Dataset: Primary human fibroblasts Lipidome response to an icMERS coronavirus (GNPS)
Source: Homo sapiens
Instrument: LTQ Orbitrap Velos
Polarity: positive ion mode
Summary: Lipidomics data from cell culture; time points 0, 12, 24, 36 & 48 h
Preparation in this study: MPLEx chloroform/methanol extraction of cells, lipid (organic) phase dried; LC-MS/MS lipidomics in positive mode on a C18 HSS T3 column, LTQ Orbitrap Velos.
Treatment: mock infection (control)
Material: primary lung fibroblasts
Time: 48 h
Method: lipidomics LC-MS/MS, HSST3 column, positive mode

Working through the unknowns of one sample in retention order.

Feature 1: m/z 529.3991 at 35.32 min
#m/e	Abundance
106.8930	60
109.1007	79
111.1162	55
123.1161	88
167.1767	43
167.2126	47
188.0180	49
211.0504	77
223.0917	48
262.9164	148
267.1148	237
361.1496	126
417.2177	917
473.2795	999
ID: Ion formula C32H53N2O4+; adduct and structure open. This ion alone may not settle the call. Much of the strong signal is not assigned to this ion.

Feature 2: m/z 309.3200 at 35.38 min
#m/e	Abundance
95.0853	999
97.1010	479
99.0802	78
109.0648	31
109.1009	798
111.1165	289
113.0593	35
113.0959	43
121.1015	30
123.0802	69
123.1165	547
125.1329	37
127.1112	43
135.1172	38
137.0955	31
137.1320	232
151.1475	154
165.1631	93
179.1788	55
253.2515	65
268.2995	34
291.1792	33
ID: Fragments with one fitting formula: 109.1009 C8H13+, 97.1010 C7H13+, 95.0853 C7H11+. No formula scored well. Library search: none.

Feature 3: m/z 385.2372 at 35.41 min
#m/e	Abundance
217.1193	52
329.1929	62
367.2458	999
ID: Ion formula C24H33O4+; adduct and structure open. This scan alone may not settle the call. Much of the strong signal is not assigned to this ion.

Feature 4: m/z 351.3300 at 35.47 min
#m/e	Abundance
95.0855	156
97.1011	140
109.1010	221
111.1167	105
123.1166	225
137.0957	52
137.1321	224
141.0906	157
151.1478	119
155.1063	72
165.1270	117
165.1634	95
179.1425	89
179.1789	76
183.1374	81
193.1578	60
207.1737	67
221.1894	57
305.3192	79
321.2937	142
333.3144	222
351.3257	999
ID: Fragments with one fitting formula: 151.1478 C11H19+, 137.1321 C10H17+, 123.1166 C9H15+, 111.1167 C8H15+, 109.1010 C8H13+, 97.1011 C7H13+, 95.0855 C7H11+. No formula scored well. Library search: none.

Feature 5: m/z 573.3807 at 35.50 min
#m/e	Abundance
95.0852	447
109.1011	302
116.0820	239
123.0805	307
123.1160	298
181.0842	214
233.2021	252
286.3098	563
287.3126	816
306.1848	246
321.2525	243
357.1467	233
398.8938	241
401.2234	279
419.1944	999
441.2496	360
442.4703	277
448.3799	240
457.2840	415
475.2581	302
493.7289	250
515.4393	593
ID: Fragments with one fitting formula: 109.1011 C8H13+, 95.0852 C7H11+. No formula scored well. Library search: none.

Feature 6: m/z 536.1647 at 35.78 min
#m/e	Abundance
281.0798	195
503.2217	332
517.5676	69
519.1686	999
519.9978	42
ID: Likely siloxane background ion. This scan alone may not settle the call. (p = 0.93)

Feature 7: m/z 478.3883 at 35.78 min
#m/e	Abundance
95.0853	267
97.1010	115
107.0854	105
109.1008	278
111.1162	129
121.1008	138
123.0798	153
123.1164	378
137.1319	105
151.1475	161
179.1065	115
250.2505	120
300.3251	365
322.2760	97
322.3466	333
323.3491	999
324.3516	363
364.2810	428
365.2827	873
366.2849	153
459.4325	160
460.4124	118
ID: Best ion formula, uncertain: C29H52NO4+. (p = 0.63).
Peaks: m/z 95.0853 C7H11+ | m/z 97.1010 C7H13+ | m/z 107.0854 C8H11+ | m/z 109.1008 C8H13+ | m/z 111.1162 C8H15+ | m/z 121.1008 C9H13+ | m/z 123.0798 C8H11O+ | m/z 123.1164 C9H15+ | m/z 137.1319 C10H17+ | m/z 151.1475 C11H19+ | m/z 179.1065 C11H15O2+ | m/z 250.2505 C17H32N+ | m/z 300.3251 C19H42NO+ | m/z 322.3466 C22H44N+ | m/z 364.2810 C22H38NO3+ | m/z 365.2827 C26H37O+

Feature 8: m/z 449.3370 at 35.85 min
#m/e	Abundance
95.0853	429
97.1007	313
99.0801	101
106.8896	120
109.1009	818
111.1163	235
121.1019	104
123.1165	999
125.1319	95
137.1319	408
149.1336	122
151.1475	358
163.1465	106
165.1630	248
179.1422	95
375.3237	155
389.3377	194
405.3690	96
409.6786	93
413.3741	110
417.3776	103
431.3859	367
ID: Fragments with one fitting formula: 151.1475 C11H19+, 137.1319 C10H17+, 125.1319 C9H17+, 123.1165 C9H15+, 121.1019 C9H13+, 111.1163 C8H15+, 109.1009 C8H13+, 97.1007 C7H13+, 95.0853 C7H11+. Tentative formulas, best first: C26H45N2O4+ 0.34; C31H45O2+ 0.10. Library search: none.

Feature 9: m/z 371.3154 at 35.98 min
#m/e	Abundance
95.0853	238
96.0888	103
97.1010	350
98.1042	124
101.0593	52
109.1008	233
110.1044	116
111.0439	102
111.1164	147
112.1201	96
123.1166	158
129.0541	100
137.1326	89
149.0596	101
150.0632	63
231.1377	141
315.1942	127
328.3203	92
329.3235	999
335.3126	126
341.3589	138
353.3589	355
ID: Ion formula C22H43O4+; adduct and structure open. This scan alone may not settle the call.

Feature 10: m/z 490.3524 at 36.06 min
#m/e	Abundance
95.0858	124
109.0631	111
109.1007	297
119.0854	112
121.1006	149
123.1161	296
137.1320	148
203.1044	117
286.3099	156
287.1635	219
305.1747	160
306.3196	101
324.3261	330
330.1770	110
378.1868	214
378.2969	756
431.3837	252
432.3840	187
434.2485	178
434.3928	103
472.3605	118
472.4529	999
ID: Fragments with one fitting formula: 137.1320 C10H17+, 121.1006 C9H13+, 119.0854 C9H11+, 109.1007 C8H13+, 95.0858 C7H11+. No formula scored well. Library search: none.

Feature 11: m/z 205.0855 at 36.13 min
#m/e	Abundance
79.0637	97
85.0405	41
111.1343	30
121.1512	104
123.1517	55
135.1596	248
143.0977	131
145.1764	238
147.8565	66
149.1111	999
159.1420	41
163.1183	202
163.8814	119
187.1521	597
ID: Ion formula C12H13O3+; adduct and structure open. This scan alone may not settle the call. Much of the strong signal is not assigned to this ion.

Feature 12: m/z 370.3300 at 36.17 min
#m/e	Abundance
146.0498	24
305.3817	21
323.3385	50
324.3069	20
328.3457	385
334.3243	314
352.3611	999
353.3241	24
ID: Best ion formula, uncertain: C22H44NO3+. This scan alone may not settle the call. Much of the strong signal is not assigned to this ion.

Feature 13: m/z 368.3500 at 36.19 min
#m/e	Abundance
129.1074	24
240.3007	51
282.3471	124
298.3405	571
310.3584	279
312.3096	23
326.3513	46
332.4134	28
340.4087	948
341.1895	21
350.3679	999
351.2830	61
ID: Ion formula C23H46NO2+; adduct and structure open. This scan alone may not settle the call. Much of the strong signal is not assigned to this ion.

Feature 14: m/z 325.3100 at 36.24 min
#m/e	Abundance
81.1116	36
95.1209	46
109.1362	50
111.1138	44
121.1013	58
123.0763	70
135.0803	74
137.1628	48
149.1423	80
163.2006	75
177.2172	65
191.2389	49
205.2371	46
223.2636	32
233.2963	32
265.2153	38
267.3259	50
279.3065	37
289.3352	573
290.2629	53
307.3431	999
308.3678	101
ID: Ion formula C21H41O2+; adduct and structure open. This scan alone may not settle the call.

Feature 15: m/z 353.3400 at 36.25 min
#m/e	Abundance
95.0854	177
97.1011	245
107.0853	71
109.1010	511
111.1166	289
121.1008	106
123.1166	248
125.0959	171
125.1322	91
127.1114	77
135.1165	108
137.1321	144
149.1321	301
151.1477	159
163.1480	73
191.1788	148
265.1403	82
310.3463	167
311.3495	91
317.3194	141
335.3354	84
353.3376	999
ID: C23H45O2+; most likely C23H44O2 as [M+H]+. No structure assigned. (p = 0.89).
Peaks: m/z 95.0854 C7H11+ | m/z 97.1011 C7H13+ | m/z 107.0853 C8H11+ | m/z 109.1010 C8H13+ | m/z 111.1166 C8H15+ | m/z 121.1008 C9H13+ | m/z 123.1166 C9H15+ | m/z 125.0959 C8H13O+ | m/z 125.1322 C9H17+ | m/z 127.1114 C8H15O+ | m/z 135.1165 C10H15+ | m/z 137.1321 C10H17+ | m/z 149.1321 C11H17+ | m/z 151.1477 C11H19+ | m/z 163.1480 C12H19+ | m/z 191.1788 C14H23+ | m/z 317.3194 C23H41+ (2 H2O lost) | m/z 353.3376 C23H45O2+ (precursor)

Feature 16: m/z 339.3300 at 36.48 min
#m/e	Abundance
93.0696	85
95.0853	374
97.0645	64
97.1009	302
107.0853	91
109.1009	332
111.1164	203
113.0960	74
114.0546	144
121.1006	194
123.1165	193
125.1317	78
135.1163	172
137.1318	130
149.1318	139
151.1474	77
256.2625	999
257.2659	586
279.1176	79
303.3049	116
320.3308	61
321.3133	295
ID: Fragments with one fitting formula: 137.1318 C10H17+, 135.1163 C10H15+, 125.1317 C9H17+, 123.1165 C9H15+, 121.1006 C9H13+, 114.0546 C5H8NO2+, 111.1164 C8H15+, 109.1009 C8H13+, 107.0853 C8H11+, 97.1009 C7H13+, 95.0853 C7H11+, 93.0696 C7H9+. No formula scored well. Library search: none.

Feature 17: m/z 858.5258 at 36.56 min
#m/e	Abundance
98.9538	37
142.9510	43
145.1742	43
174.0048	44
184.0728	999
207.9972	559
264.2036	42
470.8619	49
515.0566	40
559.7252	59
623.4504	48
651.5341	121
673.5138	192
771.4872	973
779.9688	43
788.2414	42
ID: Best ion formula, uncertain: C46H78NNaO10P+. (p = 0.80).
Peaks: m/z 142.9510 C2HNaO4P+ | m/z 207.9972 C3H8NNaO6P+

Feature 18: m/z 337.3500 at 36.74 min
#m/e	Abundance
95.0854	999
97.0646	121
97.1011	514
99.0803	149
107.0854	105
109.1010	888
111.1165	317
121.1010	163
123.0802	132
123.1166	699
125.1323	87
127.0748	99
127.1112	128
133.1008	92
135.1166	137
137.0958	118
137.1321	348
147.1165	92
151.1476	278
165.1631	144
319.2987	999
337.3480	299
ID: Fragments with one fitting formula: 137.1321 C10H17+, 135.1166 C10H15+, 133.1008 C10H13+, 125.1323 C9H17+, 123.1166 C9H15+, 121.1010 C9H13+, 111.1165 C8H15+, 109.1010 C8H13+, 107.0854 C8H11+, 97.1011 C7H13+, 95.0854 C7H11+. No formula scored well. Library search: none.

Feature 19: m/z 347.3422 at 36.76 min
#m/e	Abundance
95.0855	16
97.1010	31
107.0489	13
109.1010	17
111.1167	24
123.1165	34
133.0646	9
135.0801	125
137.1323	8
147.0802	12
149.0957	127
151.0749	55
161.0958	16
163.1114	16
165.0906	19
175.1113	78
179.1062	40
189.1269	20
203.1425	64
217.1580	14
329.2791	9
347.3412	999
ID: Fragments with one fitting formula: 137.1323 C10H17+, 123.1165 C9H15+, 111.1167 C8H15+, 109.1010 C8H13+, 97.1010 C7H13+, 95.0855 C7H11+. No formula scored well. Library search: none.

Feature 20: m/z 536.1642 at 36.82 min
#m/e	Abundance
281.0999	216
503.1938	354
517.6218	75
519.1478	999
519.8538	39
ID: Likely siloxane background ion. This scan alone may not settle the call. (p = 0.93)

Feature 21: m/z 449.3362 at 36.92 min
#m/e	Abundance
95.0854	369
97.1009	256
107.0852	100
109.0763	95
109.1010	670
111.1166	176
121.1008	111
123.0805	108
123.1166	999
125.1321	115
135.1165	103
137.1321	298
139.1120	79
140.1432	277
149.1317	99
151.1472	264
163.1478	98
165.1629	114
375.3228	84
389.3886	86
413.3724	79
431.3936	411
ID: Fragments with one fitting formula: 163.1478 C12H19+, 140.1432 C9H18N+, 137.1321 C10H17+, 135.1165 C10H15+, 125.1321 C9H17+, 123.1166 C9H15+, 121.1008 C9H13+, 111.1166 C8H15+, 109.1010 C8H13+, 109.0763 C6H9N2+, 107.0852 C8H11+, 97.1009 C7H13+, 95.0854 C7H11+. No formula scored well. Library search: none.

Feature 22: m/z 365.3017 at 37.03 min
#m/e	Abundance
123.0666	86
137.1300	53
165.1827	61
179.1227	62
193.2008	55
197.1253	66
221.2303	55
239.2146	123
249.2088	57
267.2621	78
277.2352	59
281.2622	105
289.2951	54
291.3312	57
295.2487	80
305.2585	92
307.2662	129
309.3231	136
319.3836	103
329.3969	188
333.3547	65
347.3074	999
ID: Best ion formula, uncertain: C23H41O3+. This scan alone may not settle the call.
